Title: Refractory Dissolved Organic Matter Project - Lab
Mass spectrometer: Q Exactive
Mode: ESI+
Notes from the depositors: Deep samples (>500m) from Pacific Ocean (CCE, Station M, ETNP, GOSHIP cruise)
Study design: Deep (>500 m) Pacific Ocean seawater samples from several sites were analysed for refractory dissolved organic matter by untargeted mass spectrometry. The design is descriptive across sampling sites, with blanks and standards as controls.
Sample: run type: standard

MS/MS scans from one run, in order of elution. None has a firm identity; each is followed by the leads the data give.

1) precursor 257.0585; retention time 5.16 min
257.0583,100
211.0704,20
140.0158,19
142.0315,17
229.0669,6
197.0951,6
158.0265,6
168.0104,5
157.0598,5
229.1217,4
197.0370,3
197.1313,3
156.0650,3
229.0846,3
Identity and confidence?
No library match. Candidate ion formulas, none certain: C10H13N2O4S+ 0.85. Top candidate: [M+H]+ of C10H12N2O4S. Under C10H13N2O4S+: main product ions: 211.0704 C9H11N2O4+, 197.0370 C8H9N2O2S+, 168.0104 C7H6NO2S+, 158.0265 C6H8NO2S+, 157.0598 C6H9N2O3+, 156.0650 C7H10NO3+, 142.0315 C6H8NOS+, 140.0158 C6H6NOS+. Precursor loses C2H4O2 to 197.0370.

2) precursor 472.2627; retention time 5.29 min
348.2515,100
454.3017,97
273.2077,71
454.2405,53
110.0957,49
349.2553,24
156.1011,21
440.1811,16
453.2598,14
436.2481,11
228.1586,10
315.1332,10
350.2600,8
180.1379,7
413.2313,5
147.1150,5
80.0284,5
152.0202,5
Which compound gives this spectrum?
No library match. Formula: undetermined. Fragments with one fitting formula: 156.1011 C8H14NO2+, 110.0957 C7H12N+.

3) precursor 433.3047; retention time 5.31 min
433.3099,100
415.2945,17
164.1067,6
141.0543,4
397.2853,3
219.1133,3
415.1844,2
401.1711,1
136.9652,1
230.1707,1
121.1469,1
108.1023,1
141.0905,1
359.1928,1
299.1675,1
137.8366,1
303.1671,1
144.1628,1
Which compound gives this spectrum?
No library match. Candidate ion formulas, none certain: C25H41N2O4+ 0.90. Top candidate: [M+H]+ of C25H40N2O4. Under C25H41N2O4+: fragment formulas: 415.2945 C25H39N2O3+, 164.1067 C10H14NO+, 141.0905 C8H13O2+, 141.0543 C7H9O3+. Precursor loses H2O to 415.2945.

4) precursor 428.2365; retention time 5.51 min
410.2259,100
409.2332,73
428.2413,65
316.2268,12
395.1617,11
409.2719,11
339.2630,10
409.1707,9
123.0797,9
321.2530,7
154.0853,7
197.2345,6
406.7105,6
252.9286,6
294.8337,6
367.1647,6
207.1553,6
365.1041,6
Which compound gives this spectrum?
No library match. Formula: undetermined. Precursor loses H2O to 410.2259. Fragments with one fitting formula: 154.0853 C8H12NO2+, 123.0797 C8H11O+.

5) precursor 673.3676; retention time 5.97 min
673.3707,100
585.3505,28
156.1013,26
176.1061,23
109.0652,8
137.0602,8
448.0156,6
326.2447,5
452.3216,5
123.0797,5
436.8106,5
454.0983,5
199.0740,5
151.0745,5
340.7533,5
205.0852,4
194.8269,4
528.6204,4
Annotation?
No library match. Formula: undetermined. Fragments with one fitting formula: 156.1013 C8H14NO2+, 123.0797 C8H11O+.

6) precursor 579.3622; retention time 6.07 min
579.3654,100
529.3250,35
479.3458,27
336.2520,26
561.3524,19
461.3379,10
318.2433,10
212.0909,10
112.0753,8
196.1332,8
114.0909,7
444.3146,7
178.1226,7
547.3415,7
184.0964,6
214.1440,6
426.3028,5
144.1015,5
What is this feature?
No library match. Formula: undetermined. Fragments with one fitting formula: 144.1015 C7H14NO2+, 114.0909 C6H12NO+, 112.0753 C6H10NO+.

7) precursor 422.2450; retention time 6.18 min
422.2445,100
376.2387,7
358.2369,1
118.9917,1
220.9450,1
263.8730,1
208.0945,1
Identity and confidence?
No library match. Candidate ion formulas, none certain: C23H37NO4P+ 0.09. Precursor loses CH2O2 to 376.2387.

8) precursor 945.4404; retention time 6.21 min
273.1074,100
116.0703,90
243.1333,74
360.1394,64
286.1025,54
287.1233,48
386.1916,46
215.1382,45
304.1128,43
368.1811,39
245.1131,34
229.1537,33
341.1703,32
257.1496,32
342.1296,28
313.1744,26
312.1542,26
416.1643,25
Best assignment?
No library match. Formula: undetermined. Fragments with one fitting formula: 116.0703 C5H10NO2+.

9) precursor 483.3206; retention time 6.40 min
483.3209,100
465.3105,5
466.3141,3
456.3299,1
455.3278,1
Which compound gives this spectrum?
Tentative composition C29H43N2O4+. (p = 0.61).
Assigned peaks: 465.3105 C29H41N2O3+ (H2O lost); 483.3209 precursor

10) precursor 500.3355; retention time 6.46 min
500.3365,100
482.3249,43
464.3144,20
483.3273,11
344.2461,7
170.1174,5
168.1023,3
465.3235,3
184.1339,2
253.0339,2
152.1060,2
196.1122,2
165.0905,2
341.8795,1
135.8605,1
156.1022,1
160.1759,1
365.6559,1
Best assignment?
Likely formula C30H45NO5 ([M+H]+, ion C30H46NO5+). (p = 0.88).
Assigned peaks: 152.1060 C9H14NO+; 170.1174 C9H16NO2+; 196.1122 C14H14N+; 464.3144 C30H42NO3+ (2 H2O lost); 482.3249 C30H44NO4+ (H2O lost); 500.3365 precursor
Chance of each structure for C30H45NO5 [M+H]+: zooxanthellamine, CC1CC2CN3C(CCC4(C)C5(C)CC(=O)OC34CC3(C)C4CC(C)C(O)CC4C(C)C(=O)C35)(C1)O2 (0.22); CC1CC(O)C2C(C)C(=O)C3C(C)(CC45OC(=O)CC3(C)C4(C)CCC34CC(C)CC(CN35)O4)C2C1 (0.11); none of these (0.67)

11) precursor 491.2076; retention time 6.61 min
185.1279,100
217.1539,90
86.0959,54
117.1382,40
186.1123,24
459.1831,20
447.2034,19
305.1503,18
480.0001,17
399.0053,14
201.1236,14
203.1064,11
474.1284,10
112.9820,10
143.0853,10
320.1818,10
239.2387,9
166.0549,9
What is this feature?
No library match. Formula: undetermined. Fragments with one fitting formula: 143.0853 C11H11+, 117.1382 C6H17N2+, 86.0959 C5H12N+. Commonly read as 86.0959 (leucine or isoleucine immonium), though other structures fit.

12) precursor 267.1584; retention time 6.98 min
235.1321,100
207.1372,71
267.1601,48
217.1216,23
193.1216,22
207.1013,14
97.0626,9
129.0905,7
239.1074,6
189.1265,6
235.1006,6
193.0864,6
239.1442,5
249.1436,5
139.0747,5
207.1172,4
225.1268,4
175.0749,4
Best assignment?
Likely formula C15H22O4 ([M+H]+, ion C15H23O4+). (p = 0.82).
Assigned peaks: 129.0905 C7H13O2+; 139.0747 C8H11O2+; 189.1265 C13H17O+ (C2H6O3 lost); 193.1216 C12H17O2+ (C3H6O2 lost); 207.1013 C12H15O3+ (C3H8O lost); 207.1372 C13H19O2+ (C2H4O2 lost); 217.1216 C14H17O2+ (CH6O2 lost); 235.1321 C14H19O3+ (CH4O lost); 267.1601 precursor

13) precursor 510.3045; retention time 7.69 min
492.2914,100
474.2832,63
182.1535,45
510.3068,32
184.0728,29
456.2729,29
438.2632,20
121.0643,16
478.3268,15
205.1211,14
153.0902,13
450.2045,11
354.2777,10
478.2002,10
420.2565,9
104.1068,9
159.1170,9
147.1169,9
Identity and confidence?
Likely formula C27H43NO8 ([M+H]+, ion C27H44NO8+). (p = 0.72).
Assigned peaks: 104.1068 C5H14NO+; 121.0643 C8H9O+; 147.1169 C11H15+; 153.0902 C9H13O2+; 159.1170 C12H15+; 182.1535 C11H20NO+; 184.0728 C9H12O4+•; 205.1211 C13H17O2+; 354.2777 C24H36NO+; 420.2565 C20H38NO8+ (C7H6 lost); 438.2632 C27H36NO4+ (H8O4 lost); 456.2729 C27H38NO5+ (3 H2O lost); 474.2832 C27H40NO6+ (2 H2O lost); 510.3068 precursor
Chance of each structure for C27H43NO8 [M+H]+: Veracevine, CC1CCC2N(C1)CC1C3(O)CC45OC6(O)C(O)CCC4(C)C6CCC5C3(O)CC(O)C1(O)C2(C)O (0.21); CC1CCC2N(C1)CC1C(C(O)C(O)C3(O)C1CC14OC5(O)C(O)CCC1(C)C5CC(O)C34)C2(C)O (0.09); CC1CCC2N(C1)CC1C(C(O)C(O)C3(O)C1CCC14OC5(O)C(O)CCC1C5CC(O)C43)C2(C)O (0.03); none of these (0.67)

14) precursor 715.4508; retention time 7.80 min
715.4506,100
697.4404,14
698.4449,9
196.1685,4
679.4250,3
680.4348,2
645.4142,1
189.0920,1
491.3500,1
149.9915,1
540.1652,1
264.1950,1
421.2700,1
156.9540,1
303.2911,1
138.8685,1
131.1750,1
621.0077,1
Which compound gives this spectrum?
Tentative composition C40H63N2O9+. (p = 0.68).
Assigned peaks: 196.1685 C12H22NO+; 264.1950 C16H26NO2+; 491.3500 C33H47O3+; 680.4348 C40H60N2O7+•; 697.4404 C40H61N2O8+ (H2O lost); 698.4449 C40H62N2O8+•; 715.4506 precursor

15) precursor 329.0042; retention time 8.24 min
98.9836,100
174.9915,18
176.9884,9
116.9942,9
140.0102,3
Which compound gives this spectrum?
Tentative composition C9H19Cl3O4P+. What was isolated is the M+2 isotope of that ion. (p = 0.53)

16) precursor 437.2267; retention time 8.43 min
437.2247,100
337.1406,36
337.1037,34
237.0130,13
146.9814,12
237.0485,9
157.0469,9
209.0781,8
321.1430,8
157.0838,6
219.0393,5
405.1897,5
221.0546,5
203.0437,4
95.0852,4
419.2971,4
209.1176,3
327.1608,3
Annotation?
Likely formula C18H39O8P ([M+Na]+, ion C18H39NaO8P+). (p = 0.88).
Assigned peaks: 95.0852 C7H11+; 146.9814 C2H5NaO4P+; 157.0469 C5H10NaO4+; 157.0838 C6H14NaO3+; 203.0437 C6H13NaO4P+; 219.0393 C6H13NaO5P+; 221.0546 C6H15NaO5P+; 237.0130 C5H11NaO7P+; 237.0485 C6H15NaO6P+; 321.1430 C12H27NaO6P+; 437.2247 precursor
Chance of each structure for C18H39O8P [M+Na]+: bis(2-butoxyethyl) 2-(3-hydroxybutoxy)ethyl phosphate, CCCCOCCOP(=O)(OCCOCCCC)OCCOCCC(C)O (0.30); bis(2-butoxyethyl) 2-(4-hydroxybutoxy)ethyl phosphate, CCCCOCCOP(=O)(OCCOCCCC)OCCOCCCCO (0.05); CCCCOCCOP(OCCOCCC(C)O)OCCOCC(O)CC (in silico) (0.04); none of these (0.61)

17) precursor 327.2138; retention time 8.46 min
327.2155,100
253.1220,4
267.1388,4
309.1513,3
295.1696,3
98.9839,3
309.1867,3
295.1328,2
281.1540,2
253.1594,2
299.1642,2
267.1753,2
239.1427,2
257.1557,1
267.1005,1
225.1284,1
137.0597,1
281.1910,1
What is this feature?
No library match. Formula: undetermined.

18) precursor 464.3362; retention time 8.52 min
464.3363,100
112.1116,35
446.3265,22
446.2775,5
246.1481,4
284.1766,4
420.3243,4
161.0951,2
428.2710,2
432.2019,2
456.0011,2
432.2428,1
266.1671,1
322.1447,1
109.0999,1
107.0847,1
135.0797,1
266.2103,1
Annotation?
Tentative composition C27H46NO5+. Likely class: Steroids and steroid derivatives. (p = 0.67).
Assigned peaks: 112.1116 C7H14N+; 161.0951 C11H13O+; 246.1481 C15H20NO2+; 464.3363 precursor
Chance of each structure for C27H45NO5 [M+H]+: CC1CCC2N(C1)CC1C(C(O)CC3(O)C1CC1C3CC(O)C3CC(O)CCC31C)C2(C)O (0.20); none of these (0.80)

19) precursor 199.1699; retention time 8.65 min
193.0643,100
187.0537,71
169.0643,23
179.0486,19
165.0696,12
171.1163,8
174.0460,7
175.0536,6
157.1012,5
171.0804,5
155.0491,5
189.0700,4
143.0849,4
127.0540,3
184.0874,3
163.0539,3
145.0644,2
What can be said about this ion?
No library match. Formula: undetermined.

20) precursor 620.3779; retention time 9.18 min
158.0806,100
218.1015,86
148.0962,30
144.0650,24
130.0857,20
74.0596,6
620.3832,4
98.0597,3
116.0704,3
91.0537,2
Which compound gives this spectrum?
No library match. Candidate ion formulas, none certain: C34H54NO9+ 0.65. Under C34H54NO9+: assigned ions: 218.1015 C9H16NO5+, 158.0806 C7H12NO3+.

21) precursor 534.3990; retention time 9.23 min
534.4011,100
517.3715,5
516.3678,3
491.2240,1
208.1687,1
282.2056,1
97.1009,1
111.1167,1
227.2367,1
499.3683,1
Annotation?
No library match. Formula: undetermined. Precursor loses NH3 to 517.3715. Fragments with one fitting formula: 111.1167 C8H15+, 97.1009 C7H13+.

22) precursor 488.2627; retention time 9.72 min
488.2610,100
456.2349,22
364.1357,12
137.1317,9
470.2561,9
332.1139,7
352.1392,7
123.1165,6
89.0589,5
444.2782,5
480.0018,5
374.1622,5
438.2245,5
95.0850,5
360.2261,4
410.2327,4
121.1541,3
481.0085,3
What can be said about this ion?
Tentative composition C27H38NO7+.

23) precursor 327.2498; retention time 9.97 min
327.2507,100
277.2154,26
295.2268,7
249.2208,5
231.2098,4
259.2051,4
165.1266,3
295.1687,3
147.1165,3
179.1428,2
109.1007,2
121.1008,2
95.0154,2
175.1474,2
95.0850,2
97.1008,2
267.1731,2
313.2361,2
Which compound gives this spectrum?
The ion is C17H36NaO4+. This ion alone may not settle the call.

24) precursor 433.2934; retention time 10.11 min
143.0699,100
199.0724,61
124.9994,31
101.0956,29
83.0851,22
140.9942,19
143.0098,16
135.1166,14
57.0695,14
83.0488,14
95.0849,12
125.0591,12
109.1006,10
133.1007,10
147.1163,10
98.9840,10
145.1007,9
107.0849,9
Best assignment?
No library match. Formula: undetermined. Fragments with one fitting formula: 147.1163 C11H15+, 145.1007 C11H13+, 143.0699 C7H11O3+, 135.1166 C10H15+, 133.1007 C10H13+, 125.0591 C7H9O2+, 109.1006 C8H13+, 107.0849 C8H11+, 101.0956 C6H13O+, 95.0849 C7H11+, 83.0851 C6H11+, 83.0488 C5H7O+, 57.0695 C4H9+.

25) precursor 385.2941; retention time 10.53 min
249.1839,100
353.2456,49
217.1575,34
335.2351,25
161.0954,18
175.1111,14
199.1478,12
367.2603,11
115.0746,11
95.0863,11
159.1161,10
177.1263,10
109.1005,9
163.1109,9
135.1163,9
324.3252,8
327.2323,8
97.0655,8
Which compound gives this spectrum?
Tentative composition C22H41O5+. A better scan would help confirm this.
